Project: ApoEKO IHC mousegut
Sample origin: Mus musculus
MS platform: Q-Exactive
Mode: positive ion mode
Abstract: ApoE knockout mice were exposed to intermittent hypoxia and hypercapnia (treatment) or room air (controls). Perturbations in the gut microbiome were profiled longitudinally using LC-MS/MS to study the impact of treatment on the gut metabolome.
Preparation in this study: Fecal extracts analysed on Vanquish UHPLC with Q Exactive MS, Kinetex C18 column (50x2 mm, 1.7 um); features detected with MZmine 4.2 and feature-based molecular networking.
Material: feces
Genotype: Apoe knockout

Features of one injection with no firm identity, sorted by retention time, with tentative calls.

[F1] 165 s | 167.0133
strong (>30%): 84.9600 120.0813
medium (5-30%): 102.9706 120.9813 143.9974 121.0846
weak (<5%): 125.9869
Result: Likely calcium adduct ion: CaC5H7N2O2+. Confidence 0.86.

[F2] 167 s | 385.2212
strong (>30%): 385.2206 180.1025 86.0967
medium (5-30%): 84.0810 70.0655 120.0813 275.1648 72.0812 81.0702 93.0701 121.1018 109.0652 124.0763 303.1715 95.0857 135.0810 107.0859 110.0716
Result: By mass alone: 135.0810 C9H11O+, 124.0763 C7H10NO+, 121.1018 C9H13+, 120.0813 C8H10N+, 110.0716 C5H8N3+, 109.0652 C7H9O+, 107.0859 C8H11+, 95.0857 C7H11+, 93.0701 C7H9+, 86.0967 C5H12N+, 84.0810 C5H10N+, 81.0702 C6H9+, 72.0812 C4H10N+, 70.0655 C4H8N+. Formula: undetermined. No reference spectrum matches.

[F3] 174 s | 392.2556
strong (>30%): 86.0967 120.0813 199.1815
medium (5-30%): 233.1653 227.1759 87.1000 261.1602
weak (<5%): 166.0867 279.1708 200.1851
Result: [M+H]+ of C21H33N3O4; a weak lead is Leu-Ile-Phe, CCC(C)C(NC(=O)C(N)CC(C)C)C(=O)NC(Cc1ccccc1)C(=O)O or something close to it. Class: Polypeptides. Confidence 0.52.
Candidates for C21H33N3O4 [M+H]+, with the chance of each: Leu-Leu-Phe, CC(C)CC(N)C(=O)NC(CC(C)C)C(=O)NC(Cc1ccccc1)C(=O)O 0.14 | Ile-Leu-Phe, CCC(C)C(N)C(=O)NC(CC(C)C)C(=O)NC(Cc1ccccc1)C(=O)O 0.05 | Ile-Ile-Phe, CCC(C)C(N)C(=O)NC(C(=O)NC(Cc1ccccc1)C(=O)O)C(C)CC 0.04 | Leu-Ile-Phe, CCC(C)C(NC(=O)C(N)CC(C)C)C(=O)NC(Cc1ccccc1)C(=O)O 0.03 | something else 0.74
Peak assignments: 86.0967: C5H12N+ | 120.0813: C8H10N+ | 166.0867: C9H12NO2+ | 199.1815: C11H23N2O+ | 227.1759: C12H23N2O2+ | 233.1653: C14H21N2O+ | 261.1602: C15H21N2O2+ | 279.1708: C15H23N2O3+
